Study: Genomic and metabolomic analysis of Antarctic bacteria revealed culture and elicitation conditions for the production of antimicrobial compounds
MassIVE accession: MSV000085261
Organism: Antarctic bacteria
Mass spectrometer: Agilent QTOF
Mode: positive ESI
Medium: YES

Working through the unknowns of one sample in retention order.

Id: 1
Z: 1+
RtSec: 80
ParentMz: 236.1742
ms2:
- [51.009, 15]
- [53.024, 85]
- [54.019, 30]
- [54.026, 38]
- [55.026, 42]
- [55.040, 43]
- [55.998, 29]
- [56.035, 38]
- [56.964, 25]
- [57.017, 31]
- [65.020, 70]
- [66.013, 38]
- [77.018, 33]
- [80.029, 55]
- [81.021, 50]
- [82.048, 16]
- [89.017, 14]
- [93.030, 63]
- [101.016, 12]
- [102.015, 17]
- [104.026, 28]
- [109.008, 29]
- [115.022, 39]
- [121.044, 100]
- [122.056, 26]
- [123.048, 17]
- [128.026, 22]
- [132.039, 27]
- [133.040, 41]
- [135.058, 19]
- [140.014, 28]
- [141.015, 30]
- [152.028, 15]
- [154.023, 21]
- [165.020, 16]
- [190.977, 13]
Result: Best ion formula, uncertain: C13H22N3O+. This scan alone may not settle the call. Much of the strong signal is not assigned to this ion.

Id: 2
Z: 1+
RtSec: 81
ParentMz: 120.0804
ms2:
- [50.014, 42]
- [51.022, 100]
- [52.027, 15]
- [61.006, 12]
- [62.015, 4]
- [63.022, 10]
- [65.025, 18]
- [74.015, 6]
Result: Mass differences fit C3H9N to 61.006. Composition C8H10N+; not identified further. This scan alone may not settle the call. (p = 0.96)

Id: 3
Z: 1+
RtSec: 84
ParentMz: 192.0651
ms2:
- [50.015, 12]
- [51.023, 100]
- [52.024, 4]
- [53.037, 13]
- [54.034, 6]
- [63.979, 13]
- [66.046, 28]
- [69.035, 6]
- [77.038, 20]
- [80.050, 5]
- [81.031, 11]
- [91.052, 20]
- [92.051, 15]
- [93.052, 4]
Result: Composition C10H10NO3+; not identified further. This scan alone may not settle the call. (p = 0.95)

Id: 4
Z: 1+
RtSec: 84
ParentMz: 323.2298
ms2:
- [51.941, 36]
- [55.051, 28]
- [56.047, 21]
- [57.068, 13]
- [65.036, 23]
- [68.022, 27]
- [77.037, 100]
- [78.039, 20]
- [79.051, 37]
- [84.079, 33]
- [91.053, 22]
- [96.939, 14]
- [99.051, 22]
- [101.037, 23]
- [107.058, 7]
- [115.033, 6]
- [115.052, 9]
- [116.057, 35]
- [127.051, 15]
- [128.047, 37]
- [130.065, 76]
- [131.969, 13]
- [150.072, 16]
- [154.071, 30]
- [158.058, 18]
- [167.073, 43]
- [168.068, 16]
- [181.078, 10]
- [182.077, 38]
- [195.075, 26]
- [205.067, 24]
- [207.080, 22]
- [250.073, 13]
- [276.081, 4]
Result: Fragments with one fitting formula: 57.068 C4H9+. No confident formula. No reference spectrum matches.

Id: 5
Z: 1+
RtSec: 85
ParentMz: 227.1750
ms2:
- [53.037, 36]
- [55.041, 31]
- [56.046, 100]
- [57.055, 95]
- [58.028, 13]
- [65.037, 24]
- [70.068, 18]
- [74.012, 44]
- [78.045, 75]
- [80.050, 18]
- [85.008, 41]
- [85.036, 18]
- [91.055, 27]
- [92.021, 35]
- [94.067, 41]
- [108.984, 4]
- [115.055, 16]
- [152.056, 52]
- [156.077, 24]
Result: Best ion formula, uncertain: C12H23N2O2+. This scan alone may not settle the call. Much of the strong signal is not assigned to this ion.

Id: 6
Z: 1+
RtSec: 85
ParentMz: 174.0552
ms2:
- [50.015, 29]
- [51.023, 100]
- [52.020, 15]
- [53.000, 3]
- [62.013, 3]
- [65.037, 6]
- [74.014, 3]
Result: Best ion formula, uncertain: C10H8NO2+. This scan alone may not settle the call. (p = 0.86)

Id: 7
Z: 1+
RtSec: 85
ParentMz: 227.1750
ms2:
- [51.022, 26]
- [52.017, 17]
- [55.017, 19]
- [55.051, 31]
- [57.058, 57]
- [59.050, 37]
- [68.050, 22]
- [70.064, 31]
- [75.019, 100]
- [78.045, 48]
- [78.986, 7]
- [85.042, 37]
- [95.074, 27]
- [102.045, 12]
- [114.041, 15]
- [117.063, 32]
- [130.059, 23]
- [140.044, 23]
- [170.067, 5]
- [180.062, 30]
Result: Best ion formula, uncertain: C12H23N2O2+. This scan alone may not settle the call. (p = 0.70).
Chance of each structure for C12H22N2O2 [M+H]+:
10% 1-N,2-N-bis(prop-2-enoxy)cyclohexane-1,2-diamine, C=CCONC1CCCCC1NOCC=C
8% CC(=NOCC(O)CNC(C)(C)C)C1C=C1 (in silico)
82% none of these

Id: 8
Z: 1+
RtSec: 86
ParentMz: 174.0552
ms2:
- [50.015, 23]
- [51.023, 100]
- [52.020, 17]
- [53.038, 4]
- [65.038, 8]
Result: Best ion formula, uncertain: C10H8NO2+. This scan alone may not settle the call. (p = 0.64)

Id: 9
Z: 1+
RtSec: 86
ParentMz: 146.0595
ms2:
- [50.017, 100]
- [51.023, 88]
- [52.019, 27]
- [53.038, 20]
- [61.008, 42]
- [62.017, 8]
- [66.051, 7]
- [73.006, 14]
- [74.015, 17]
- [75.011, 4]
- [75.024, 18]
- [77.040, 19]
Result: Fragment formulas: 53.038 C4H5+, 51.023 C4H3+. Composition C9H8NO+; not identified further. (p = 1.00)

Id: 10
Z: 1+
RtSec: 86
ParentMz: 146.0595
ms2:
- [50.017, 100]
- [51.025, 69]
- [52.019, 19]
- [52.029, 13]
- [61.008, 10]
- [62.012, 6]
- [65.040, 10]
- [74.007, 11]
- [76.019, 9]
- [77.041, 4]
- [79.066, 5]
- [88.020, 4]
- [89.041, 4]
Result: Composition C9H8NO+; not identified further. This scan alone may not settle the call. Much of the strong signal is not assigned to this ion.

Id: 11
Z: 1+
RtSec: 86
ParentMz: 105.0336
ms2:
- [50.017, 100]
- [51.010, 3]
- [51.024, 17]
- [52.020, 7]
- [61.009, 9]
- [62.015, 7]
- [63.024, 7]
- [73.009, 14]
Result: Best ion formula, uncertain: C7H5O+. This ion alone may not settle the call. Much of the strong signal is not assigned to this ion.

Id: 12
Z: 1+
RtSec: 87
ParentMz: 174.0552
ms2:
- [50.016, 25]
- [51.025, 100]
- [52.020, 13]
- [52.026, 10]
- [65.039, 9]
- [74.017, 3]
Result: Composition C10H8NO2+; not identified further. This scan alone may not settle the call. Much of the strong signal is not assigned to this ion.

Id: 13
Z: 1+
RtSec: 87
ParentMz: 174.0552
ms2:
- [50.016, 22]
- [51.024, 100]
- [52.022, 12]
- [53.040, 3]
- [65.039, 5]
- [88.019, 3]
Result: Best ion formula, uncertain: C10H8NO2+. This scan alone may not settle the call. (p = 0.89)

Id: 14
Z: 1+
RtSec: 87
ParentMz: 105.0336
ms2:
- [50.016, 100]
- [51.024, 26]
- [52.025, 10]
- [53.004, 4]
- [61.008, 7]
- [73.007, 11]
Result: Mass differences fit CH4O to 73.007. Best ion formula, uncertain: C7H5O+. (p = 0.80).
Chance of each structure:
27% hept-2-en-4,6-diynal, C#CC#CC=CC=O as [M+H]+
3% 2-ethynylpyrylium, C#Cc1cccc[o+]1 as [M]+
70% none of these

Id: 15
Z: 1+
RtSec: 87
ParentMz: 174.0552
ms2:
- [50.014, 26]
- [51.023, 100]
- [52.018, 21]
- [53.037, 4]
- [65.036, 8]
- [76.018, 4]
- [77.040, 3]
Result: Best ion formula, uncertain: C10H8NO2+. This scan alone may not settle the call. (p = 0.69)

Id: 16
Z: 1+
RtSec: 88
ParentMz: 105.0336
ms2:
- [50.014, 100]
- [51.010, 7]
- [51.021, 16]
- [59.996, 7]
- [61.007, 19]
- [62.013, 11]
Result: Best ion formula, uncertain: C7H5O+. (p = 0.80).
Chance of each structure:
27% hept-2-en-4,6-diynal, C#CC#CC=CC=O as [M+H]+
3% 2-ethynylpyrylium, C#Cc1cccc[o+]1 as [M]+
70% none of these
